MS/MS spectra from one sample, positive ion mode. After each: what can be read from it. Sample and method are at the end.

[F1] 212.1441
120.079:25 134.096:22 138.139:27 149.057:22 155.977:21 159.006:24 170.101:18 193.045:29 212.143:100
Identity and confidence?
Ion C15H18N+, likely [M+H]+ of C15H17N; structure open. RT 6.6 min.

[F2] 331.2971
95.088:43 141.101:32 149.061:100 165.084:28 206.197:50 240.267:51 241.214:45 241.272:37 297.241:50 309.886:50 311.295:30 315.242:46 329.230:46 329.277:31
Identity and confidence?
Ion formula probably C18H39N2O3+. Another ion of the same compound would help confirm this. Much of the strong signal is not assigned to this ion. RT 6.6 min.

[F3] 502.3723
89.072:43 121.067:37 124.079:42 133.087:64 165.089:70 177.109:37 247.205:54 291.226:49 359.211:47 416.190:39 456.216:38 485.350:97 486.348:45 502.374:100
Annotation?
Ion formula probably C27H52NO7+. Much of the strong signal is not assigned to this ion. RT 6.7 min.

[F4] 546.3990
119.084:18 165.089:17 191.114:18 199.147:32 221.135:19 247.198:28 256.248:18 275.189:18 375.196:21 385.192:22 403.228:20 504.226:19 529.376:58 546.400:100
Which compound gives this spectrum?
Ion formula probably C29H56NO8+. This scan alone may not settle the call. Much of the strong signal is not assigned to this ion. RT 6.7 min.

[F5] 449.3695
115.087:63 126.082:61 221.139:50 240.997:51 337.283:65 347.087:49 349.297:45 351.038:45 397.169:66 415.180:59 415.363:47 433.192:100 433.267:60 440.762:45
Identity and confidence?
Ion formula probably C25H50N2NaO3+. This scan alone may not settle the call. Much of the strong signal is not assigned to this ion. RT 6.6 min.

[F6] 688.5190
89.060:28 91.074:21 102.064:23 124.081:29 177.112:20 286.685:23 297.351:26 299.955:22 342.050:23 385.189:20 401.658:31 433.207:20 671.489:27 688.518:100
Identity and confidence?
Ion formula probably C34H74NO12+. This scan alone may not settle the call. Much of the strong signal is not assigned to this ion. RT 6.8 min.

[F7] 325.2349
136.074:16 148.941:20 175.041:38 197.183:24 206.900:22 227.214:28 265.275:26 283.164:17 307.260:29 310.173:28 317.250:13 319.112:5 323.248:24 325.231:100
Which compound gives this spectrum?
Ion formula C17H34NaO4+; adduct and structure open. Another ion of the same compound would help confirm this. Much of the strong signal is not assigned to this ion. RT 6.8 min.

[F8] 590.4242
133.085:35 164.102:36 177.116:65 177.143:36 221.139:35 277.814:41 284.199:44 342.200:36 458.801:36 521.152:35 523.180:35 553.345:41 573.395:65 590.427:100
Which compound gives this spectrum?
Ion formula probably C31H60NO9+. This scan alone may not settle the call. RT 6.6 min.

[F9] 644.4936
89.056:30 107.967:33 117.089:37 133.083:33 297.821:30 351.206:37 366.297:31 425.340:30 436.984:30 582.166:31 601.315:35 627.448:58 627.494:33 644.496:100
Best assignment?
Ion formula probably C32H70NO11+. This scan alone may not settle the call. Much of the strong signal is not assigned to this ion. RT 6.8 min.

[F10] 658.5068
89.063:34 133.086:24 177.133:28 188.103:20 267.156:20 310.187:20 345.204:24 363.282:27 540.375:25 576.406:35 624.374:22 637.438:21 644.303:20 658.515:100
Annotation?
Ion formula probably C33H72NO11+. This scan alone may not settle the call. Much of the strong signal is not assigned to this ion. RT 6.8 min.

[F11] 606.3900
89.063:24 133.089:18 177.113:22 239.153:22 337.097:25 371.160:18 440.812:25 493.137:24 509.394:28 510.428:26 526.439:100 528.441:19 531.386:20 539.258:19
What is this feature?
Ion formula probably C27H60NO11S+. This scan alone may not settle the call. Much of the strong signal is not assigned to this ion. RT 6.4 min.

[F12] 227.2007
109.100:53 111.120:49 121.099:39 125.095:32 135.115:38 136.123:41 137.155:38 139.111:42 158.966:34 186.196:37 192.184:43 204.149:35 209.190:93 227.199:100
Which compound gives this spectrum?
Ion formula C14H27O2+; adduct and structure open. Much of the strong signal is not assigned to this ion. RT 6.8 min.

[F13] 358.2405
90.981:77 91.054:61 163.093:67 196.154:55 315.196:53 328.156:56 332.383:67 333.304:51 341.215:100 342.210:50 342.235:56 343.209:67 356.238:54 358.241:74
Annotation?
Neutral losses: NH3 to 341.215. Fragments with one fitting formula: 91.054 C7H7+. Often a marker: 91.054 (benzyl or tropylium); isomers are possible. RT 6.7 min.

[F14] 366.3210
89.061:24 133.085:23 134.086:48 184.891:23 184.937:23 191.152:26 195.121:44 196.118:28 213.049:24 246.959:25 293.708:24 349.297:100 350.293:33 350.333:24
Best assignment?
Ion formula C19H44NO5+; adduct and structure open. This scan alone may not settle the call. RT 6.5 min.

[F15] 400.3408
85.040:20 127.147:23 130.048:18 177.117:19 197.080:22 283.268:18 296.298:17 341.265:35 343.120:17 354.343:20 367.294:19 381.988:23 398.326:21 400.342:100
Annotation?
Ion formula probably C23H46NO4+. RT 6.4 min.

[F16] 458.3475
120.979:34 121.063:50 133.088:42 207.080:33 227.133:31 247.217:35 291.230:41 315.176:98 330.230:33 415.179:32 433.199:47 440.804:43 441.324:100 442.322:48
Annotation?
Ion formula probably C25H48NO6+. This scan alone may not settle the call. Much of the strong signal is not assigned to this ion. RT 6.7 min.

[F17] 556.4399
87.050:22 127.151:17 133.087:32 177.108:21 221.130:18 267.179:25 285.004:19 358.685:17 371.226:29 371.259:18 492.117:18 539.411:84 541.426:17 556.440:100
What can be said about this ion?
Ion C28H62NO9+, likely [M+NH4]+ of C28H58O9; structure open. RT 6.8 min.

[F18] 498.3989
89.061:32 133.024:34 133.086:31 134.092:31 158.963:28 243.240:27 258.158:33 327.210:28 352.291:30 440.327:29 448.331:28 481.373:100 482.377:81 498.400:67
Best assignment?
Ion formula probably C25H56NO8+. This scan alone may not settle the call. Much of the strong signal is not assigned to this ion. RT 6.5 min.

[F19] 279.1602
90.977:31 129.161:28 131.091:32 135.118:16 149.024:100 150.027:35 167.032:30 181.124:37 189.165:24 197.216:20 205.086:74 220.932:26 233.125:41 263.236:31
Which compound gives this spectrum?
Ion C16H23O4+, likely [M+H]+ of C16H22O4; structure open. Class: Benzene and substituted derivatives. Estimated probability 0.83. RT 6.5 min.
Chance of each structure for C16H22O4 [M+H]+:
- Dibutyl phthalate, CCCCOC(=O)c1ccccc1C(=O)OCCCC (17%)
- something else (83%)
Annotated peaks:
- 149.024: C8H5O3+ (C8H18O lost)
- 167.032: C8H7O4+ (C8H16 lost)
- 181.124: C11H17O2+ (C5H6O2 lost)
- 189.165: C14H21+ (C2H2O4 lost)
- 205.086: C12H13O3+ (C4H10O lost)

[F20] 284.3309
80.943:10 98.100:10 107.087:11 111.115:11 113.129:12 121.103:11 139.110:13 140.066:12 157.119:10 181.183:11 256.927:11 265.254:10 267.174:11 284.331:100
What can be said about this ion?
Not annotated. RT 6.7 min.

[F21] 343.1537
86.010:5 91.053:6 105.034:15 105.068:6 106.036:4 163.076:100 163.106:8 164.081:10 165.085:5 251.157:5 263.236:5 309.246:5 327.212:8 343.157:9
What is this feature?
Likely Di(propylene glycol) dibenzoate, CC(COCC(C)OC(=O)c1ccccc1)OC(=O)c1ccccc1 (C20H22O5, [M+H]+). This scan alone may not settle the call. Estimated probability 0.76. RT 6.3 min.
Chance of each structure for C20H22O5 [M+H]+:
- Di(propylene glycol) dibenzoate, CC(COCC(C)OC(=O)c1ccccc1)OC(=O)c1ccccc1 (76%)
- 2-(2-benzoyloxypropoxy)propyl benzoate, CC(COC(=O)c1ccccc1)OCC(C)OC(=O)c1ccccc1 (5%)
- 3-(3-benzoyloxypropoxy)propyl benzoate, O=C(OCCCOCCCOC(=O)c1ccccc1)c1ccccc1 (4%)
- something else (15%)
Annotated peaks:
- 91.053: C7H7+
- 105.034: C7H5O+ benzoyl
- 163.076: C10H11O2+ from *CC(C)OC(=O)c1ccccc1
- 343.157: C20H23O5+ precursor

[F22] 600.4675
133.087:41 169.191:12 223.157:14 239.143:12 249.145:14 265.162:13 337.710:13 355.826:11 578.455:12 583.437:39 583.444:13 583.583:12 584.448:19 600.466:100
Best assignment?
Ion formula probably C30H66NO10+. RT 6.8 min.

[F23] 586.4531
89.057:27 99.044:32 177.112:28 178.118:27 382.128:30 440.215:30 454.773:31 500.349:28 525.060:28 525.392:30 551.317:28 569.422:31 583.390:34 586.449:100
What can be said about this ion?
Ion formula probably C29H64NO10+. This spectrum alone may not be enough to confirm it. Much of the strong signal is not assigned to this ion. RT 6.5 min.

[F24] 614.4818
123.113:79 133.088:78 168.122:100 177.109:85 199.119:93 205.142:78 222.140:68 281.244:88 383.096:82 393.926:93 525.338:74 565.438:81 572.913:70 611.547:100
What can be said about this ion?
Ion formula C31H68NO10+; adduct and structure open. This scan alone may not settle the call. Much of the strong signal is not assigned to this ion. RT 6.8 min.

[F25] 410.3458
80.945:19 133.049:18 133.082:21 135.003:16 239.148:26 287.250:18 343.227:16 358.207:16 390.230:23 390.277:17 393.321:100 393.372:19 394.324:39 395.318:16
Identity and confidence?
Ion formula C21H48NO6+; adduct and structure open. This scan alone may not settle the call. Much of the strong signal is not assigned to this ion. RT 6.5 min.

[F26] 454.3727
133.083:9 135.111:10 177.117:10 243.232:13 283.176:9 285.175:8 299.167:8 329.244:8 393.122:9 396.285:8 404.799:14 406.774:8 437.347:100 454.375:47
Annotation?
Ion C23H52NO7+, likely [M+NH4]+ of C23H48O7; structure open. Class: Organooxygen compounds. This scan alone may not settle the call. Estimated probability 0.92. RT 6.5 min.
Chance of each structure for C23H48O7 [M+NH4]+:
- CCCCCCCCCCCOCCOCCOCCOCCOCCOCCO (45%)
- something else (55%)
Annotated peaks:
- 243.232: C15H31O2+
- 283.176: C12H27O7+ (C11H25N lost)
- 437.347: C23H49O7+ (NH3 lost)
- 454.375: C23H52NO7+ precursor

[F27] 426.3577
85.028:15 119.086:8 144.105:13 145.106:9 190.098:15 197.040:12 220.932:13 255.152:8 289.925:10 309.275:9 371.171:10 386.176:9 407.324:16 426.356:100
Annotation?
Ion formula probably C25H48NO4+. This scan alone may not settle the call. RT 6.5 min.

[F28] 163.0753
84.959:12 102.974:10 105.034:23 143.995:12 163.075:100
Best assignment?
Ion formula C10H11O2+; adduct and structure open. RT 6.4 min.

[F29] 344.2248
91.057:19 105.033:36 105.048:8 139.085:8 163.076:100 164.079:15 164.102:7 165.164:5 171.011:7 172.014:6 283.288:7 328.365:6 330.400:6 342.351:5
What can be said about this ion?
Ion formula probably C14H34NO8+. This spectrum alone may not be enough to confirm it. Estimated probability 0.64. RT 6.3 min.
Chance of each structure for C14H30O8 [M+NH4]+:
- heptaethylene glycol, OCCOCCOCCOCCOCCOCCOCCO (46%)
- something else (54%)
Annotated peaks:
- 105.033: C7H5O+
- 163.076: C10H11O2+ (C4H23NO6 lost)
- 165.164: C12H21+ (C2H13NO8 lost)

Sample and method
Source: Homo sapiens
Mass spectrometer: maXis
Clinical group: healthy
Method: C18 positive ESI, maXis Q-TOF
Time: week 0.5
Material: skin swab, Armpit
Treatment: personal products before study
Study: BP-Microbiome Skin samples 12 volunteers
